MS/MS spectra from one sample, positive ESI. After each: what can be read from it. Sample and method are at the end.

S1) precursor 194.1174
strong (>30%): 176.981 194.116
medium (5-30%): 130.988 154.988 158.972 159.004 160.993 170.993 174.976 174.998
Tentative composition C11H16NO2+. A better scan would help confirm this. Much of the strong signal is not assigned to this ion. tR 6.1 min.

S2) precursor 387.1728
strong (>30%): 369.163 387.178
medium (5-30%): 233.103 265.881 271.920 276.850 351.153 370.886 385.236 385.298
Losses from the precursor: H2O to 369.163, 2 H2O to 351.153. No confident formula. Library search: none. tR 6.3 min.

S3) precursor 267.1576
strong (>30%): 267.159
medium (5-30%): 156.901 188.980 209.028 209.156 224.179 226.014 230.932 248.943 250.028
Tentative composition C13H24NaO4+. A better scan would help confirm this. tR 3.0 min.

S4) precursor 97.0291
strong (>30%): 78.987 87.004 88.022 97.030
Tentative composition C5H5O2+. A better scan would help confirm this. tR 5.8 min.

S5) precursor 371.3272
strong (>30%): 268.264 [C17H34NO+] 371.328 [C21H43N2O3+ precursor]
medium (5-30%): 269.268
Tentative composition C21H43N2O3+. A better scan would help confirm this. Confidence 0.81. tR 5.3 min.

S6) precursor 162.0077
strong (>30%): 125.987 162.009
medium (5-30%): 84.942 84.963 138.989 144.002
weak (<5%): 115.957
Likely inorganic or metal-containing ion. Confidence 0.80. tR 6.8 min.

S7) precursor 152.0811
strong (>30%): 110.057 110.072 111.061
Tentative composition C7H10N3O+. A better scan would help confirm this. tR 9.4 min.

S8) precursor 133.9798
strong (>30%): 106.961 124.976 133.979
Likely inorganic or metal-containing ion. Confidence 0.80. tR 4.0 min.

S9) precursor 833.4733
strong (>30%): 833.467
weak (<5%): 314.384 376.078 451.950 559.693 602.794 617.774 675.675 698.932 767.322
Tentative composition C36H74NaO19+. This ion alone may not settle the call. tR 3.3 min.

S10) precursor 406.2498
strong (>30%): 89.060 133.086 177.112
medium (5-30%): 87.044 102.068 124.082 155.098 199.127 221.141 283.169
No confident formula. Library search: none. tR 3.3 min.

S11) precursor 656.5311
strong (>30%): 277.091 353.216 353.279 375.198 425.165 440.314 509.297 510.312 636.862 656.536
Ion formula C34H74NO10+; adduct and structure open. A better scan would help confirm this. Much of the strong signal is not assigned to this ion. tR 7.9 min.

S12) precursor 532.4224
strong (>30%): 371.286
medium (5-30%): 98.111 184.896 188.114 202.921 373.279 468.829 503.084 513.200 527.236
Tentative composition C29H58NO7+. This ion alone may not settle the call. tR 8.3 min.

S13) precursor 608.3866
strong (>30%): 591.357 [C26H55O14+ (NH3 lost)] 608.385 [C26H58NO14+ precursor]
medium (5-30%): 89.061 [C4H9O2+ (*CCOCCO)] 133.086 [C6H13O3+ (*CCOCCOCCO)] 177.114 [C8H17O4+ (*CCOCCOCCOCCO)] 592.361
weak (<5%): 221.141 265.166 [C12H25O6+ (*CCOCCOCCOCCOCCOCCO)] 502.300 593.374
[M+NH4]+ of C26H54O14, probably HO-PEG13-OH, OCCOCCOCCOCCOCCOCCOCCOCCOCCOCCOCCOCCOCCO. Confidence 0.86. tR 3.0 min.
Chance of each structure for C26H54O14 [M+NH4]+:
  HO-PEG13-OH, OCCOCCOCCOCCOCCOCCOCCOCCOCCOCCOCCOCCOCCO: 86%
  none of these: 14%

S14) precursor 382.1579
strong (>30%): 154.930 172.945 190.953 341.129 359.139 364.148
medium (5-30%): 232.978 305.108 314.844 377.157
Losses from the precursor: H2O to 364.148. No confident formula. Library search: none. tR 5.5 min.

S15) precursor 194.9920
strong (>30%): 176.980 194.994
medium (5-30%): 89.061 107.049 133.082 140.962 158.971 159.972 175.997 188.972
Likely inorganic or metal-containing ion. Confidence 0.80. tR 4.5 min.

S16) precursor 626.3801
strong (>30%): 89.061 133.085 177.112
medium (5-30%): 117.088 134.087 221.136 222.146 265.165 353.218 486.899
No confident formula. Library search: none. tR 3.7 min.

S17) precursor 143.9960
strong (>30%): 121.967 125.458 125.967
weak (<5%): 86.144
Likely inorganic or metal-containing ion. A better scan would help confirm this. Confidence 0.73. tR 7.5 min.

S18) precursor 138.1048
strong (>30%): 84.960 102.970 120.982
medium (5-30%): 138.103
Likely formula C7H11N3 ([M+H]+, ion C7H12N3+). Much of the strong signal is not assigned to this ion. tR 10.0 min.

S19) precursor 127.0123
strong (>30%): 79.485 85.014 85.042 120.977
Likely inorganic or metal-containing ion. A better scan would help confirm this. Confidence 0.75. tR 5.0 min.

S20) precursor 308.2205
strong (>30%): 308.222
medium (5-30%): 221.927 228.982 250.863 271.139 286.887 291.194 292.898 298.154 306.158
Tentative composition C16H31NNaO3+. This ion alone may not settle the call. tR 5.8 min.

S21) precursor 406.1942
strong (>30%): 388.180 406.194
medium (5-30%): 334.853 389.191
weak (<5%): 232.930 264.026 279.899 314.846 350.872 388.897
Candidate ion formulas, none certain: C18H32NO7S+ 0.14. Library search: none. tR 5.6 min.

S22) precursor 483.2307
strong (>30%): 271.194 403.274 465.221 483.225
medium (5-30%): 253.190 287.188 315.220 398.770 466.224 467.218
Losses from the precursor: H2O to 465.221, SO3 to 403.274. Candidate ion formulas, none certain: C27H35N2O4S+ 0.19. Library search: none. tR 7.1 min.

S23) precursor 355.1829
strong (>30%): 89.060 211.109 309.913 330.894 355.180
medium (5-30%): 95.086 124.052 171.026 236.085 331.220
No confident formula. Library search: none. tR 3.0 min.

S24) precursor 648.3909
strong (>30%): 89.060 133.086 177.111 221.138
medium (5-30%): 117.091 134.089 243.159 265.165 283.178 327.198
No confident formula. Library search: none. tR 3.7 min.

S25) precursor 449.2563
strong (>30%): 369.297 [C20H42NaO4+ (SO3 lost)]
medium (5-30%): 199.155 370.298 392.822 447.310 449.256 [C20H42NaO7S+ precursor]
weak (<5%): 335.282 [C18H39O5+]
Likely 2-[2-(2-tetradecoxyethoxy)ethoxy]ethyl hydrogen sulfate, CCCCCCCCCCCCCCOCCOCCOCCOS(=O)(=O)O or a close isomer (C20H42O7S, [M+Na]+). A better scan would help confirm this. Confidence 0.73. tR 7.0 min.
Chance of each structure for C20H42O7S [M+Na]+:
  2-[2-(2-tetradecoxyethoxy)ethoxy]ethyl hydrogen sulfate, CCCCCCCCCCCCCCOCCOCCOCCOS(=O)(=O)O: 73%
  none of these: 27%

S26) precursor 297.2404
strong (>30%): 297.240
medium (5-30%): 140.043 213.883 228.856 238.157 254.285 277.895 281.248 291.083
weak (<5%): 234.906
Ion formula C16H34NaO3+; adduct and structure open. This ion alone may not settle the call. tR 6.7 min.

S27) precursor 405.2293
strong (>30%): 325.273 [C18H38NaO3+ (SO3 lost)]
medium (5-30%): 325.387 326.325 327.879 337.055 339.153 368.869 396.028 400.305 405.232 [C18H38NaO6S+ precursor]
Likely formula C18H38O6S ([M+Na]+, ion C18H38NaO6S+). A better scan would help confirm this. Confidence 0.84. tR 6.9 min.
Chance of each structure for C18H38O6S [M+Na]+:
  2-(2-tetradecoxyethoxy)ethyl hydrogen sulfate, CCCCCCCCCCCCCCOCCOCCOS(=O)(=O)O: 35%
  none of these: 65%

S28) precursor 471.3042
strong (>30%): 391.342 [C22H47O5+ (SO3 lost)]
medium (5-30%): 133.085 [C6H13O3+] 195.124 [C8H19O5+] 233.083 333.200 392.346 422.507 446.326 469.305 471.298 [C22H47O8S+ precursor]
Tentative composition C22H47O8S+. A better scan would help confirm this. Confidence 0.53. tR 7.2 min.
Chance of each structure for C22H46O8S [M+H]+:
  CCCCCCCCCCCCCCOCCOCCOCCOCCOS(=O)(=O)O: 30%
  none of these: 70%

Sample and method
Source: Homo sapiens
MS platform: maXis
Clinical group: healthy
Method: C18 reverse phase, ESI positive, maXis
Material: facial skin swab
Extract: ethanol-water 1:1
Study: Shiseido skin samples
Repository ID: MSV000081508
